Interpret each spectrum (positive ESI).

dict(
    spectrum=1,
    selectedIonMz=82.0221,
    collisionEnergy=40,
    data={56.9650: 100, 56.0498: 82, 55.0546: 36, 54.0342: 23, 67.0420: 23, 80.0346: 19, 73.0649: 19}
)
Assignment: Not annotated. The spectrum may be mixed. Eluted at 602 s.

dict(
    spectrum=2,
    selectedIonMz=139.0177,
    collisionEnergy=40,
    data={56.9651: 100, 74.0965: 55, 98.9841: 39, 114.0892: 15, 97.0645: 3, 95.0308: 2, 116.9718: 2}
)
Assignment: Likely inorganic or metal-containing ion. (p = 0.80). Eluted at 598 s.

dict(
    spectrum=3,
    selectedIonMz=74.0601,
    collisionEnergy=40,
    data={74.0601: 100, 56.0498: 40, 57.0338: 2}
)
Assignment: [M+H]+ of C3H7NO; best candidate, uncertain: Aminoacetone, CC(=O)CN. (p = 0.52). Eluted at 597 s.
Possible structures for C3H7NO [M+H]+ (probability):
- Aminoacetone, CC(=O)CN (52%)
- other (48%)
Annotated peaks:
- 74.0601: C3H8NO+ (precursor)
- 57.0338: C3H5O+
- 56.0498: C3H6N+

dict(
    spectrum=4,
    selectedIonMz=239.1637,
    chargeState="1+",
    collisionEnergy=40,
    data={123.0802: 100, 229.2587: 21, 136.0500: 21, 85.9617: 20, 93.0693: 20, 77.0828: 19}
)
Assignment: Best ion formula, uncertain: C14H23O3+. (p = 0.71). Eluted at 599 s.
Possible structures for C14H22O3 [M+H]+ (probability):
- CCOC(=O)C1OC12CC1(C(C)C)CC1C2C (22%)
- 5-[(3S)-1,4-dioxaspiro[4.5]decan-3-yl]cyclohex-3-en-1-ol, OC1CC=CC(C2COC3(CCCCC3)O2)C1 (8%)
- 2,2-dimethyl-5-(5-methyl-3-oxohex-4-enyl)oxan-4-one, CC(C)=CC(=O)CCC1COC(C)(C)CC1=O (8%)
- other (62%)
Annotated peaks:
- 123.0802: C8H11O+
- 93.0693: C7H9+

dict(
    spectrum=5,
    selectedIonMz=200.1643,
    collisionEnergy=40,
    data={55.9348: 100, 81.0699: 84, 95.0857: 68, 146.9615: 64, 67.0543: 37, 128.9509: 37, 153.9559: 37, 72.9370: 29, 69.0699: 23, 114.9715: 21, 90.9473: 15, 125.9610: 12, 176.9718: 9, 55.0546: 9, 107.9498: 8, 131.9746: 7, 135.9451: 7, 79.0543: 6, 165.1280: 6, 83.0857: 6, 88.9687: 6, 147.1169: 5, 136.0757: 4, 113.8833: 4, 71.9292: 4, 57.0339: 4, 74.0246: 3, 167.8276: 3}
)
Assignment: Best ion formula, uncertain: C11H22NO2+. The call may need more than this one scan. Some main peaks are unassigned, so the spectrum may be mixed. Eluted at 601 s.

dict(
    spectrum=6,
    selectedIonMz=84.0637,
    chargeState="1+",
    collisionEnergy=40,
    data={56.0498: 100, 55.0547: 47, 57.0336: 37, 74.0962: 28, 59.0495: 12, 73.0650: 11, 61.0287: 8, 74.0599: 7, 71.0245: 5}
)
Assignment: Composition C4H7N2+; not identified further. What was isolated is the M+1 isotope of that ion. The spectrum may be mixed. Eluted at 599 s.

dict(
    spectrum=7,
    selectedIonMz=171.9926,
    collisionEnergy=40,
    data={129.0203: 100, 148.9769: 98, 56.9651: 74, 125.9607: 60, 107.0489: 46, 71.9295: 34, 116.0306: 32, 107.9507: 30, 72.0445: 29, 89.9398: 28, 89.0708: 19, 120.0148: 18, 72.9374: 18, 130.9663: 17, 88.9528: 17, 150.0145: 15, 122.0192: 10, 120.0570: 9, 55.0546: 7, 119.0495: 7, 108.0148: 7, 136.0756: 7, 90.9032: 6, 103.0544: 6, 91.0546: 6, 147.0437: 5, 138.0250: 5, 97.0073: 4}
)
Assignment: Likely inorganic or metal-containing ion. A better scan would help confirm this. (p = 0.78) The spectrum may be mixed. Eluted at 599 s.

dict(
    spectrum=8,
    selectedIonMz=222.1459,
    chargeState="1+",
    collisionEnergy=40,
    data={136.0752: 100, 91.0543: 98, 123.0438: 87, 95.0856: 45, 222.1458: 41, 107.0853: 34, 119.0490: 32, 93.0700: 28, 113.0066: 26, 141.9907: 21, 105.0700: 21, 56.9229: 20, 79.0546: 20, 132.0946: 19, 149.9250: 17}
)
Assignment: Best ion formula, uncertain: C11H21NNaO2+. Another ion of the same compound would help confirm this. Eluted at 598 s.

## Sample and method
Organism or sample type: Canis lupus familiaris
Mass spectrometer: Thermo Q Exactive Orbitrap
Run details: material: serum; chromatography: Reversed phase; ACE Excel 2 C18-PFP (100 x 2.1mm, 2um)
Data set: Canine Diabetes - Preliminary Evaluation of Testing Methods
